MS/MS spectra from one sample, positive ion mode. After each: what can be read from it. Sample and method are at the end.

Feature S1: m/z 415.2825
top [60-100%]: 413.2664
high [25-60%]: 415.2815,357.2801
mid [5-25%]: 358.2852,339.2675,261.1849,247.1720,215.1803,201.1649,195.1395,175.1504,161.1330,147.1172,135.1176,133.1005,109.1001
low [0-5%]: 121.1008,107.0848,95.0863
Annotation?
Composition C24H40NaO4+; not identified further. Observed at 5.6 min.

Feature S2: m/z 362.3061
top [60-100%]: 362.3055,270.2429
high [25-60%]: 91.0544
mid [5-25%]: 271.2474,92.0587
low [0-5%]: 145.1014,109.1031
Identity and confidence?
Tentatively C[N+](C)(CCCCCCCCCCCCCC(=O)O)Cc1ccccc1 or a related isomer (C23H40NO2, [M]+). (p = 0.60). Observed at 5.2 min.
Chance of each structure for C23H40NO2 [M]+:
  C[N+](C)(CCCCCCCCCCCCCC(=O)O)Cc1ccccc1, p=60%
  Benzyl-(1-ethoxycarbonyl-undecyl)-dimethyl-ammonium, CCCCCCCCCCC(C(=O)OCC)[N+](C)(C)Cc1ccccc1, p=3%
  none of these, p=37%
Peak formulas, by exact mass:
  91.0544: C7H7+
  145.1014: C11H13+
  270.2429: C16H32NO2+
  362.3055: precursor

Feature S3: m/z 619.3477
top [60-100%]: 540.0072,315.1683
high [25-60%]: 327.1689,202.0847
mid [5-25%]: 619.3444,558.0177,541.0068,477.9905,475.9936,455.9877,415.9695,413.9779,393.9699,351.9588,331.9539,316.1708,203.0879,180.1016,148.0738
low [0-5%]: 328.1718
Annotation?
Likely Stercobilinogen, CCC1C(=O)NC(Cc2[nH]c(Cc3[nH]c(CC4NC(=O)C(C)C4CC)c(C)c3CCC(=O)O)c(CCC(=O)O)c2C)C1C (C33H48N4O6, [M+Na]+). (p = 0.70). Observed at 5.3 min.
Chance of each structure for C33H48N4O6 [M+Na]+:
  Stercobilinogen, CCC1C(=O)NC(Cc2[nH]c(Cc3[nH]c(CC4NC(=O)C(C)C4CC)c(C)c3CCC(=O)O)c(CCC(=O)O)c2C)C1C, p=70%
  none of these, p=30%
Peak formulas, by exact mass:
  148.0738: C7H11NNaO+
  180.1016: C10H14NO2+
  202.0847: C10H13NNaO2+
  315.1683: C16H24N2NaO3+
  327.1689: C17H24N2NaO3+
  619.3444: precursor

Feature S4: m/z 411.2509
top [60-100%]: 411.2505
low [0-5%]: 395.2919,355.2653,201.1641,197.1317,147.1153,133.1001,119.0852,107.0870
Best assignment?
Tentative composition C24H36NaO4+. Observed at 5.7 min.

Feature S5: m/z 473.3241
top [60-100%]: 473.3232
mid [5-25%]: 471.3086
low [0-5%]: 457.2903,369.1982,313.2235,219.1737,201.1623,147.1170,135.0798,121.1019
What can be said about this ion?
Tentative composition C27H46NaO5+. Observed at 6.0 min.

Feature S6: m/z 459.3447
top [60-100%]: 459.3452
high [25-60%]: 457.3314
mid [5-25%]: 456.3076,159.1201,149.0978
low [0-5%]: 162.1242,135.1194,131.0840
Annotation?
Tentative composition C27H48NaO4+. Another ion of the same compound would help confirm this. Observed at 6.1 min.

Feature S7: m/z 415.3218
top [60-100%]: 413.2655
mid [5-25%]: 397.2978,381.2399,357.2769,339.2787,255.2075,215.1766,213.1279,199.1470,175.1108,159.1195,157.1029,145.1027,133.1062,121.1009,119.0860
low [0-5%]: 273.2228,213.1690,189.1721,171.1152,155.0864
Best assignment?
Tentative composition C27H43O3+. A better scan would help confirm this. Some main peaks are unassigned, so the spectrum may be mixed. Observed at 5.3 min.

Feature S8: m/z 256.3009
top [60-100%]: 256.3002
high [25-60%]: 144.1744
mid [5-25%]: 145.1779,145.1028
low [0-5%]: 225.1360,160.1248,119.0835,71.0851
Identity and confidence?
Tentative composition C17H38N+. (p = 0.66). Observed at 5.5 min.
Chance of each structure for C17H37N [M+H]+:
  N-octan-2-ylnonan-1-amine, CCCCCCCCCNC(C)CCCCCC, p=9%
  N-Methyldioctylamine, CCCCCCCCN(C)CCCCCCCC, p=4%
  none of these, p=87%
Peak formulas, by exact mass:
  71.0851: C5H11+
  144.1744: C9H22N+
  256.3002: precursor

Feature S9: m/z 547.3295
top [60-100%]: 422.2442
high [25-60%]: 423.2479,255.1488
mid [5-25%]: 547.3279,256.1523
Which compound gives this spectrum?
Ion C32H43N4O4+, likely [M+H]+ of C32H42N4O4; structure open. (p = 0.80). Observed at 5.1 min.
Peak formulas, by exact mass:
  255.1488: C16H19N2O+
  422.2442: C25H32N3O3+
  547.3279: precursor

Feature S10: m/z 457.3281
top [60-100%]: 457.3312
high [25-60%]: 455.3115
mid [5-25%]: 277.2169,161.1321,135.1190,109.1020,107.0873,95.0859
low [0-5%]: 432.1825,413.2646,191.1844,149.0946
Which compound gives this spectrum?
Tentative composition C27H46NaO4+. A better scan would help confirm this. Observed at 5.8 min.

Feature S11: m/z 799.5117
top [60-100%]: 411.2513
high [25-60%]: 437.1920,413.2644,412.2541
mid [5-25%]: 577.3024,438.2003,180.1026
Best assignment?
Composition C48H72NaO8+; not identified further. Observed at 5.7 min.

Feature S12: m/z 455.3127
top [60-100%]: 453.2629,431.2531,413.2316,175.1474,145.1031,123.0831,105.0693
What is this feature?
Tentative composition C27H44NaO4+. Another ion of the same compound would help confirm this. Observed at 6.6 min.

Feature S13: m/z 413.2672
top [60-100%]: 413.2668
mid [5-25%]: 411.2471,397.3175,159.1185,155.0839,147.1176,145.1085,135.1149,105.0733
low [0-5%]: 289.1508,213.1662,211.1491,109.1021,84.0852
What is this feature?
Tentative composition C24H38NaO4+. Observed at 5.4 min.

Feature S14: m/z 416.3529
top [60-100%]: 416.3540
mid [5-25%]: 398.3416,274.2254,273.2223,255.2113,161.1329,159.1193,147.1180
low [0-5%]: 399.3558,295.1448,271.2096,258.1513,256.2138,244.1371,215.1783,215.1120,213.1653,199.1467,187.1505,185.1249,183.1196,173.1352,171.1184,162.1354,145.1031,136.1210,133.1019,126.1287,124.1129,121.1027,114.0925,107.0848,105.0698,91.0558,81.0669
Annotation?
Likely Tomatidine, CC1CCC2(NC1)OC1CC3C4CCC5CC(O)CCC5(C)C4CCC3(C)C1C2C or a close isomer (C27H45NO2, [M+H]+). A better scan would help confirm this. (p = 0.83). Observed at 5.0 min.
Chance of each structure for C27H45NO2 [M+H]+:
  Tomatidine, CC1CCC2(NC1)OC1CC3C4CCC5CC(O)CCC5(C)C4CCC3(C)C1C2C, p=47%
  COC1CCC2C(CCC3C2CCC2(C)C3CC3OC4(CCC(C)CN4)C(C)C32)C1, p=7%
  CC1=C(CCC(C)CN)OC2CC3C4CCC5CC(O)CCC5(C)C4CCC3(C)C12, p=4%
  CC1CCC2(NC1)OC1CC3C4CCC5CCCCC5(C)C4CCC3(C)C1(O)C2C (in silico), p=3%
  none of these, p=39%
Peak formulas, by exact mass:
  105.0698: C8H9+
  107.0848: C8H11+
  114.0925: C6H12NO+
  124.1129: C8H14N+
  126.1287: C8H16N+
  133.1019: C10H13+
  147.1180: C11H15+
  161.1329: C12H17+
  255.2113: C19H27+
  273.2223: C19H29O+
  398.3416: C27H44NO+
  416.3540: precursor

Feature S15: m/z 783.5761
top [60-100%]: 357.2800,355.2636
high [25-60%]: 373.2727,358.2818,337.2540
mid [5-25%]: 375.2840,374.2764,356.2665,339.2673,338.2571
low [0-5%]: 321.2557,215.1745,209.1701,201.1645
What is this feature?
Tentatively CC(CCC(=O)O)C1CCC2C3C(O)CC4CC(OC(=O)CCC(C)C5CCC6C7C(O)CC8CC(O)CCC8(C)C7CC(O)C56C)CCC4(C)C3CCC12C or a related isomer (C48H78O8, [M+H]+). (p = 0.51). Observed at 6.0 min.
Chance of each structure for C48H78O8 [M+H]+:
  CC(CCC(=O)O)C1CCC2C3C(O)CC4CC(OC(=O)CCC(C)C5CCC6C7C(O)CC8CC(O)CCC8(C)C7CC(O)C56C)CCC4(C)C3CCC12C, p=35%
  CC(CCC(=O)OC1CCC2(C)C(C1)CC(O)C1C2CC(O)C2(C)C(C(C)CCC(=O)O)CCC12)C1CCC2C3CCC4CC(O)CCC4(C)C3CC(O)C12C, p=10%
  CC(CCC(=O)OC1CCC2(C)C(C1)CC(O)C1C2CC(O)C2(C)C(C(C)CCC(=O)O)CCC12)C1CCC2C3C(O)CC4CC(O)CCC4(C)C3CCC12C, p=7%
  none of these, p=48%
Peak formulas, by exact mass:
  201.1645: C15H21+
  337.2540: C24H33O+
  355.2636: C24H35O2+
  357.2800: C24H37O2+

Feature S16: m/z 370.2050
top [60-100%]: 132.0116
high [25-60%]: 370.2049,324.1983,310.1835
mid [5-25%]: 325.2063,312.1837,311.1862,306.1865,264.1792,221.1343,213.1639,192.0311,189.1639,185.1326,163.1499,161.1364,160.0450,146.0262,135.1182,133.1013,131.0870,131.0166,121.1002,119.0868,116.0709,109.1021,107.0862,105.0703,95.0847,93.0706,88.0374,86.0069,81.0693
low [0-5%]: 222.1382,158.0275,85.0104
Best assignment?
Ion C19H32NO4S+, likely [M+H]+ of C19H31NO4S; structure open. Class: Carboxylic acids and derivatives. (p = 0.85). Observed at 5.2 min.
Peak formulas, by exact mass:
  81.0693: C6H9+
  85.0104: C4H5S+
  86.0069: C3H4NS+
  93.0706: C7H9+
  95.0847: C7H11+
  105.0703: C8H9+
  107.0862: C8H11+
  109.1021: C8H13+
  116.0709: C5H10NO2+
  131.0166: C5H7O2S+
  132.0116: C4H6NO2S+
  133.1013: C10H13+
  158.0275: C6H8NO2S+
  161.1364: C9H21S+
  185.1326: C14H17+
  189.1639: C14H21+
  213.1639: C16H21+
  264.1792: C16H26NS+
  310.1835: C17H28NO2S+
  325.2063: C18H31NO2S+•
  370.2049: precursor

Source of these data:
Source: Homo sapiens
Instrument: maXis
Study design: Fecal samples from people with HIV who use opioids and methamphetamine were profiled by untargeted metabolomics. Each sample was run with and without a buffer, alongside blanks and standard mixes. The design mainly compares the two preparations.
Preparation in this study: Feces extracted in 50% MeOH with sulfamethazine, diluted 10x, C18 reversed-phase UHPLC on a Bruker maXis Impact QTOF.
Treatment: no buffer
Material: feces
Clinical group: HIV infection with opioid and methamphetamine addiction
Extract: 50% methanol
Method: C18 RP-UHPLC, Bruker maXis Impact
Title: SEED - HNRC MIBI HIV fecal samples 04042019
Tags: CMI, SEED, HIV, fecal, Human
